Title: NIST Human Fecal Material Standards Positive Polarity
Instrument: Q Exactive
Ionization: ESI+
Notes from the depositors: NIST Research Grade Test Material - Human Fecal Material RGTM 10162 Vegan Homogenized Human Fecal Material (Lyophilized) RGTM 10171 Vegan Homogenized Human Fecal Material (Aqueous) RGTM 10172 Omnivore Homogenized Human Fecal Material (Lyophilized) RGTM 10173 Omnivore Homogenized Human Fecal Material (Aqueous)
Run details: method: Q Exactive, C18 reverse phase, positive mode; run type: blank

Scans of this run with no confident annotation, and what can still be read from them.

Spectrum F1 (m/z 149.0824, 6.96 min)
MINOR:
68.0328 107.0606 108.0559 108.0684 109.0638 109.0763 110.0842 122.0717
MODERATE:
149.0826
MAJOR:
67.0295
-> Ion C7H9N4+, likely [M+H]+ of C7H8N4; structure open.
Peaks:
- m/z 149.0826 C7H9N4+ precursor
- m/z 122.0717 C6H8N3+ loss of HCN
- m/z 109.0763 C6H9N2+ loss of CN2
- m/z 108.0559 C5H6N3+ loss of C2H3N
- m/z 107.0606 C6H7N2+ loss of CH2N2
- m/z 67.0295 C3H3N2+ loss of C4H6N2
Possible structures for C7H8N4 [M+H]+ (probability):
- (2,6-dimethylpyrimidin-4-yl)cyanamide, Cc1cc(NC#N)nc(C)n1: 0.40
- (4,6-Dimethylpyrimidin-2-yl)cyanamide, Cc1cc(C)nc(NC#N)n1: 0.14
- 5,7-dimethyl-[1,2,4]triazolo[1,5-a]pyrimidine, Cc1cc(C)n2ncnc2n1: 0.10
- none of these: 0.36

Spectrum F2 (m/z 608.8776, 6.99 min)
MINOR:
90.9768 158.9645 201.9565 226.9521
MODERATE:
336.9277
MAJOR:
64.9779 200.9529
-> Reads as inorganic or metal-containing ion.

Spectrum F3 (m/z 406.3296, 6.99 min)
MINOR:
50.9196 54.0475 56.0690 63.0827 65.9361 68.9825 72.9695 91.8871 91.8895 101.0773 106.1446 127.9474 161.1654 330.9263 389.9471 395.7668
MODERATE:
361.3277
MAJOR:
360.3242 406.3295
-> Ion formula C23H45NNaO3+; adduct and structure open. This scan alone may not settle the call.
Peaks:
- m/z 406.3295 C23H45NNaO3+ precursor
- m/z 360.3242 C22H43NNaO+ loss of CH2O2
Possible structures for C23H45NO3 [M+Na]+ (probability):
- Serinolamide A, CCCCCCCCCCCCCC=CCCC(=O)N(C)C(CO)COC: 0.18
- 11-(dodecanoylamino)undecanoic acid, CCCCCCCCCCCC(=O)NCCCCCCCCCCC(=O)O: 0.04
- none of these: 0.78

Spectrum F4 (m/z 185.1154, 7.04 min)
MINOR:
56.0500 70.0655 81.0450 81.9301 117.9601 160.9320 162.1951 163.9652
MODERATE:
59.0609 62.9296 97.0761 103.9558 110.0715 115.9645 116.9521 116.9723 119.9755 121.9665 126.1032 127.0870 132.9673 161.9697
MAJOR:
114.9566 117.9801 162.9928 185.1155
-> Unassigned.

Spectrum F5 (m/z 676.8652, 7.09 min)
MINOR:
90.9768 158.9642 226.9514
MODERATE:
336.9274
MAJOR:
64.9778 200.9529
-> Reads as inorganic or metal-containing ion.

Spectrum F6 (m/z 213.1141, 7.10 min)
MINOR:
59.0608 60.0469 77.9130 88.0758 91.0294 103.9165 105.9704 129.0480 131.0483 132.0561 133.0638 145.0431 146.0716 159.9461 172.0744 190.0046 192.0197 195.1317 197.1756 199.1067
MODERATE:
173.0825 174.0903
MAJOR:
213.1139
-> Ion formula probably C12H13N4+. This ion alone may not settle the call.
Peaks:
- m/z 213.1139 C12H13N4+ precursor
- m/z 174.0903 C9H10N4+•
- m/z 173.0825 C9H9N4+ loss of C3H4
- m/z 172.0744 C9H8N4+•
- m/z 146.0716 C8H8N3+ loss of C4H5N
- m/z 133.0638 C7H7N3+•
- m/z 132.0561 C7H6N3+ loss of C5H7N
- m/z 131.0483 C7H5N3+•
- m/z 91.0294 C5H3N2+
- m/z 59.0608 C2H7N2+

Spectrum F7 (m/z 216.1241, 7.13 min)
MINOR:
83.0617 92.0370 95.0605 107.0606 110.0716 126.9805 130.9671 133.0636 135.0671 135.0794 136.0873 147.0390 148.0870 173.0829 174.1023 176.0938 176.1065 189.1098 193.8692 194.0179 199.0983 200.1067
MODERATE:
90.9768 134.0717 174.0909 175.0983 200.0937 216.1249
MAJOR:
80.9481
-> Ion formula probably C9H15N5Na+. This ion alone may not settle the call. Much of the strong signal is not assigned to this ion.

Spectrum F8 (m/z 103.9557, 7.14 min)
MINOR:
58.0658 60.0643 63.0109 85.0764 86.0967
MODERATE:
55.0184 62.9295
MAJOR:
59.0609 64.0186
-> Not annotated.

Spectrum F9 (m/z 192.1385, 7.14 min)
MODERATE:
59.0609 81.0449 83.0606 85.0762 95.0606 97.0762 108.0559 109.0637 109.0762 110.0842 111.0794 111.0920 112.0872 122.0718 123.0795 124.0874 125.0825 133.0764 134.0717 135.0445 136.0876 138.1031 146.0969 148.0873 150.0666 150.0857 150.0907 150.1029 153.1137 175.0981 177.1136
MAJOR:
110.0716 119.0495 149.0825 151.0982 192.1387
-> [M+H]+ of C12H17NO; best candidate, uncertain: DEET, CCN(CC)C(=O)c1cccc(C)c1.

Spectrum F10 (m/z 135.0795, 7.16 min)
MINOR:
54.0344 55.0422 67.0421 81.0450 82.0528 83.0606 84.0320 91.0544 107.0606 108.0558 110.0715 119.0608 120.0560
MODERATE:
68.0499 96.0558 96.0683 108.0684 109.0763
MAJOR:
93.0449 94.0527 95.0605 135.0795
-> Losses from the precursor: HCN to 108.0684. Small ions: 95.0605 C5H7N2+, 93.0449 C5H5N2+, 91.0544 C7H7+, 68.0499 C4H6N+.

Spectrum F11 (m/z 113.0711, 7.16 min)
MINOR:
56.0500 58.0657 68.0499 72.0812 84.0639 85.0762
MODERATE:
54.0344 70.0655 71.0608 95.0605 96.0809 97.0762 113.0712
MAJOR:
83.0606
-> Ion C5H9N2O+, likely [M+H]+ of C5H8N2O; structure open.
Peaks:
- m/z 113.0712 C5H9N2O+ precursor
- m/z 95.0605 C5H7N2+ loss of H2O
- m/z 85.0762 C4H9N2+ loss of CO
- m/z 83.0606 C4H7N2+ loss of CH2O
- m/z 71.0608 C3H7N2+ loss of C2H2O
- m/z 70.0655 C4H8N+ loss of HNCO
- m/z 68.0499 C4H6N+ loss of CH3NO
- m/z 56.0500 C3H6N+ loss of C2H3NO
- m/z 54.0344 C3H4N+ loss of C2H5NO

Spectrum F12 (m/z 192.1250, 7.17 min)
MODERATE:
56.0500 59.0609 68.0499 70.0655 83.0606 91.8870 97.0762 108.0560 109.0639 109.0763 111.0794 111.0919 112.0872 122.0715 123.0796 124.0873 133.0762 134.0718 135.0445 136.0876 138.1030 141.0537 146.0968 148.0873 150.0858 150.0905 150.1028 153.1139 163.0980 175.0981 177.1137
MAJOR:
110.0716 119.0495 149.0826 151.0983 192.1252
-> Ion formula probably C9H14N5+.
Peaks:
- m/z 192.1252 C9H14N5+ precursor
- m/z 175.0981 C9H11N4+ loss of NH3
- m/z 163.0980 C8H11N4+ loss of CH3N
- m/z 153.1139 C7H13N4+ loss of C2HN
- m/z 151.0983 C7H11N4+ loss of C2H3N
- m/z 150.1028 C8H12N3+ loss of CH2N2
- m/z 150.0905 C7H10N4+•
- m/z 149.0826 C7H9N4+ loss of C2H5N
- m/z 148.0873 C8H10N3+ loss of CH4N2
- m/z 138.1030 C7H12N3+ loss of C2H2N2
- m/z 136.0876 C7H10N3+ loss of C2H4N2
- m/z 134.0718 C7H8N3+ loss of C2H6N2
- m/z 133.0762 C8H9N2+ loss of CH5N3
- m/z 124.0873 C6H10N3+ loss of C3H4N2
- m/z 123.0796 C6H9N3+•
- m/z 122.0715 C6H8N3+ loss of C3H6N2
- m/z 112.0872 C5H10N3+ loss of C4H4N2
- m/z 111.0919 C6H11N2+ loss of C3H3N3
- m/z 110.0716 C5H8N3+ loss of C4H6N2
- m/z 109.0763 C6H9N2+ loss of C3H5N3
- m/z 109.0639 C5H7N3+•
- m/z 108.0560 C5H6N3+ loss of C4H8N2
- m/z 97.0762 C5H9N2+ loss of C4H5N3
- m/z 83.0606 C4H7N2+
- m/z 70.0655 C4H8N+
- m/z 68.0499 C4H6N+
- m/z 59.0609 C2H7N2+
- m/z 56.0500 C3H6N+

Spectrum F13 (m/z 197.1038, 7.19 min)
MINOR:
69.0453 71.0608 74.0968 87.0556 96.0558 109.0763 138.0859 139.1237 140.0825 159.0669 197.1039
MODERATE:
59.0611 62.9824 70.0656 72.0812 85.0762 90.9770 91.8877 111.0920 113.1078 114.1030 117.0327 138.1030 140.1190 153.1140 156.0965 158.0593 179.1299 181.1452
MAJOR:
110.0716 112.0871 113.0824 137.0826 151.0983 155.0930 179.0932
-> Ion C8H13N4O2+, likely [M+H]+ of C8H12N4O2; structure open.
Peaks:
- m/z 197.1039 C8H13N4O2+ precursor
- m/z 179.0932 C8H11N4O+ loss of H2O
- m/z 155.0930 C6H11N4O+ loss of C2H2O
- m/z 153.1140 C7H13N4+ loss of CO2
- m/z 151.0983 C7H11N4+ loss of CH2O2
- m/z 140.0825 C6H10N3O+ loss of C2H3NO
- m/z 138.1030 C7H12N3+ loss of CHNO2
- m/z 137.0826 C6H9N4+ loss of C2H4O2
- m/z 114.1030 C5H12N3+ loss of C3HNO2
- m/z 113.1078 C6H13N2+ loss of C2N2O2
- m/z 113.0824 C4H9N4+ loss of C4H4O2
- m/z 112.0871 C5H10N3+ loss of C3H3NO2
- m/z 111.0920 C6H11N2+ loss of C2H2N2O2
- m/z 110.0716 C5H8N3+ loss of C3H5NO2
- m/z 109.0763 C6H9N2+ loss of C2H4N2O2
- m/z 96.0558 C4H6N3+
- m/z 87.0556 C3H7N2O+
- m/z 85.0762 C4H9N2+
- m/z 72.0812 C4H10N+
- m/z 71.0608 C3H7N2+
- m/z 70.0656 C4H8N+
- m/z 69.0453 C3H5N2+
- m/z 59.0611 C2H7N2+

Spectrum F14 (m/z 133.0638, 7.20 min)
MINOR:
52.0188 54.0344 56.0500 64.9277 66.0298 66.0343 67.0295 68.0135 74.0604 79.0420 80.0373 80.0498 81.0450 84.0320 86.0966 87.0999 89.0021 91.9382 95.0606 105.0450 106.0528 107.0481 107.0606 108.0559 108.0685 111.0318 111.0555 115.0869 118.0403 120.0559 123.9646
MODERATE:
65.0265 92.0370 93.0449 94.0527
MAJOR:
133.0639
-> Losses from the precursor: HCN to 106.0528. Small ions: 93.0449 C5H5N2+, 86.0966 C5H12N+, 66.0343 C4H4N+. Commonly read as 86.0966 (leucine or isoleucine immonium), though other structures fit.

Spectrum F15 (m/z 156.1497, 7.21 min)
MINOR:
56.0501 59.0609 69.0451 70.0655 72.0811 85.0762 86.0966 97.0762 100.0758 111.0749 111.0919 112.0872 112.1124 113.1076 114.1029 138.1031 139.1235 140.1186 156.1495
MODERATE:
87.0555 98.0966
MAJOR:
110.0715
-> Ion formula probably C8H18N3+. Much of the strong signal is not assigned to this ion.

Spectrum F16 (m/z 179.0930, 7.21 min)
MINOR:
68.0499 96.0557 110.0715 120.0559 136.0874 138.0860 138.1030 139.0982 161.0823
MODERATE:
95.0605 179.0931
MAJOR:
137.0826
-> Ion C8H11N4O+, likely [M+H]+ of C8H10N4O; structure open.
Peaks:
- m/z 179.0931 C8H11N4O+ precursor
- m/z 161.0823 C8H9N4+ loss of H2O
- m/z 137.0826 C6H9N4+ loss of C2H2O
- m/z 136.0874 C7H10N3+ loss of HNCO
- m/z 120.0559 C6H6N3+ loss of C2H5NO
- m/z 96.0557 C4H6N3+ loss of C4H5NO
- m/z 95.0605 C5H7N2+ loss of C3H4N2O
- m/z 68.0499 C4H6N+
